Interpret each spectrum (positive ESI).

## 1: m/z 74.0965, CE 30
mz:46.0651 int:4.78 [C2H8N+]
mz:56.0495 int:1.98
mz:57.0335 int:0.68
mz:57.0699 int:0.51 [C4H9+]
mz:74.0964 int:100.00 [C4H12N+ (precursor)]
ID: Ion formula C4H12N+; adduct and structure open. The spectrum may be mixed. Elutes at 5.8 min.

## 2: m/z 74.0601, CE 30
mz:43.0179 int:1.19 [C2H3O+]
mz:46.0651 int:9.53 [C2H8N+]
mz:56.0496 int:3.04 [C3H6N+]
mz:57.0335 int:1.50 [C3H5O+]
mz:74.0600 int:100.00 [C3H8NO+ (precursor)]
ID: [M+H]+ of C3H7NO; best candidate, uncertain: Dimethylformamide, CN(C)C=O. Class: Carboxylic acids and derivatives. The spectrum may be mixed. Elutes at 5.8 min.
Possible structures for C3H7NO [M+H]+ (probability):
Dimethylformamide, CN(C)C=O, p=0.68
N-Methylacetamide, CNC(C)=O, p=0.03
something else, p=0.29

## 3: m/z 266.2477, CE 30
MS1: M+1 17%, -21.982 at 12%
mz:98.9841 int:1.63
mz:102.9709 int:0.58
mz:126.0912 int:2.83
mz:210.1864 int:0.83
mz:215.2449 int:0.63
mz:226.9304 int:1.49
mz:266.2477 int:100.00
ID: Ion formula C17H32NO+; adduct and structure open. This scan alone may not settle the call. Elutes at 5.8 min.

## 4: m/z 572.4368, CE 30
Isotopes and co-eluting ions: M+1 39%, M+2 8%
mz:67.0543 int:1.35
mz:71.0855 int:17.79 [C5H11+]
mz:73.0649 int:6.58 [C4H9O+]
mz:81.0698 int:1.51
mz:83.0855 int:3.53
mz:85.1011 int:23.86 [C6H13+]
mz:87.0441 int:6.95 [C4H7O2+]
mz:89.0596 int:100.00 [C4H9O2+]
mz:95.0853 int:1.39
mz:97.1013 int:1.61
mz:99.1167 int:2.65
mz:109.1012 int:1.28
mz:117.0910 int:5.74 [C6H13O2+]
mz:130.0860 int:4.07
mz:131.0708 int:1.46
mz:133.0858 int:50.78 [C6H13O3+]
mz:141.1635 int:2.23
mz:161.1168 int:1.05
mz:177.1121 int:11.29 [C8H17O4+]
mz:185.1896 int:1.81
mz:221.1372 int:1.68
mz:226.9380 int:2.40
mz:229.2164 int:2.00
mz:262.2529 int:1.26
ID: [M+NH4]+ of C28H58O10; a weak lead is CCCCCCCCCCOCCOCCOCCOCCOCCOCCOCCOCCOCCO or something close to it. Class: Organooxygen compounds. Elutes at 5.8 min.
Possible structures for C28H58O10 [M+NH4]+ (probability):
CCCCCCCCCCOCCOCCOCCOCCOCCOCCOCCOCCOCCO, p=0.53
CC(C)CCCCCCCOCCOCCOCCOCCOCCOCCOCCOCCOCCO, p=0.04
something else, p=0.43

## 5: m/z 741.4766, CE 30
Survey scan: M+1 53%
mz:81.0698 int:0.98
mz:83.0853 int:0.74
mz:87.0439 int:1.64 [C4H7O2+]
mz:89.0597 int:10.54 [C4H9O2+]
mz:90.0629 int:0.63
mz:95.0851 int:1.11
mz:97.1011 int:0.95
mz:121.1008 int:0.55
mz:133.0859 int:5.83 [C6H13O3+]
mz:134.0890 int:0.92
mz:177.1122 int:0.88
mz:306.2792 int:10.54
mz:307.2828 int:6.93
mz:308.2965 int:1.08
mz:309.2786 int:39.60 [C20H37O2+]
mz:310.2822 int:20.40
mz:311.2925 int:1.35
mz:353.3041 int:0.55
mz:741.4771 int:100.00 [C38H70NaO12+ (precursor)]
ID: C38H70NaO12+; most likely C38H70O12 as [M+Na]+. No structure assigned. Another ion of the same compound would help confirm this. Elutes at 5.8 min.

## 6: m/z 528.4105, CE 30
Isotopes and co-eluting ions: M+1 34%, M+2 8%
mz:57.0699 int:9.24 [C4H9+]
mz:59.0491 int:1.24
mz:71.0856 int:22.47 [C5H11+]
mz:73.0649 int:6.23 [C4H9O+]
mz:83.0857 int:2.92
mz:85.1011 int:22.92 [C6H13+]
mz:87.0443 int:5.73 [C4H7O2+]
mz:89.0597 int:100.00 [C4H9O2+]
mz:90.0632 int:1.14
mz:97.1009 int:1.10
mz:99.1168 int:2.69
mz:117.0910 int:4.26 [C6H13O2+]
mz:130.0862 int:5.04
mz:133.0858 int:49.00 [C6H13O3+]
mz:135.1018 int:1.63
mz:141.1636 int:2.77
mz:177.1120 int:10.70 [C8H17O4+]
mz:185.1904 int:1.36
mz:229.2165 int:1.77
ID: Likely CCCCCCCCCCOCCOCCOCCOCCOCCOCCOCCOCCO or a close isomer (C26H54O9, [M+NH4]+). Elutes at 5.9 min.
Possible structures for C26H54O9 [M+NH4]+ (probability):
CCCCCCCCCCOCCOCCOCCOCCOCCOCCOCCOCCO, p=0.71
something else, p=0.29

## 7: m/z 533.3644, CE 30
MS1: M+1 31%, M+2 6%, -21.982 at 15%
mz:69.0698 int:0.72 [C5H9+]
mz:81.0696 int:0.61 [C6H9+]
mz:83.0855 int:0.55 [C6H11+]
mz:87.0438 int:0.65 [C4H7O2+]
mz:89.0597 int:3.16 [C4H9O2+]
mz:95.0856 int:0.72 [C7H11+]
mz:121.1012 int:0.55 [C9H13+]
mz:133.0857 int:1.67 [C6H13O3+]
mz:195.0033 int:0.87
mz:309.2785 int:3.82
mz:310.2828 int:0.65
mz:533.3660 int:100.00 [C26H54NaO9+ (precursor)]
ID: Ion formula probably C26H54NaO9+. Class: Organooxygen compounds. Another ion of the same compound would help confirm this. Elutes at 5.9 min.

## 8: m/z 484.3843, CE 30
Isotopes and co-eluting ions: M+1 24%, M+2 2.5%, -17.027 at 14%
mz:57.0699 int:15.20 [C4H9+]
mz:69.0700 int:1.32
mz:71.0855 int:24.65 [C5H11+]
mz:73.0648 int:5.20 [C4H9O+]
mz:83.0857 int:3.34
mz:85.1012 int:24.74 [C6H13+]
mz:87.0439 int:3.55
mz:89.0597 int:100.00 [C4H9O2+]
mz:90.0629 int:1.03
mz:97.1011 int:1.37
mz:99.1170 int:3.39
mz:117.0911 int:3.97
mz:130.0862 int:4.66
mz:131.0703 int:1.16
mz:133.0859 int:49.83 [C6H13O3+]
mz:134.0894 int:1.01
mz:141.1635 int:3.28
mz:177.1120 int:11.98 [C8H17O4+]
mz:185.1904 int:1.74
mz:221.1383 int:1.06
mz:226.2173 int:1.11
mz:229.2164 int:2.67
mz:283.1744 int:1.02
mz:309.2800 int:1.10
mz:313.2727 int:5.02
mz:327.2010 int:1.77
ID: [M+NH4]+ of C24H50O8; a weak lead is CCCCCCCCCCOCCOCCOCCOCCOCCOCCOCCO or something close to it. Class: Organooxygen compounds. Elutes at 5.9 min.
Possible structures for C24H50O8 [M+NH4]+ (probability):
CCCCCCCCCCOCCOCCOCCOCCOCCOCCOCCO, p=0.67
something else, p=0.33

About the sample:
Source: Lacticaseibacillus casei
Acquired on: Thermo Orbitrap Exploris 120
Sample: time: 2 hours; dose: 1.5 mM; treatment: hydrogen peroxide oxidative stress; medium: MRS; material: bacterial cells; genotype: evolved strain; method: positive ion mode, reversed phase
Study: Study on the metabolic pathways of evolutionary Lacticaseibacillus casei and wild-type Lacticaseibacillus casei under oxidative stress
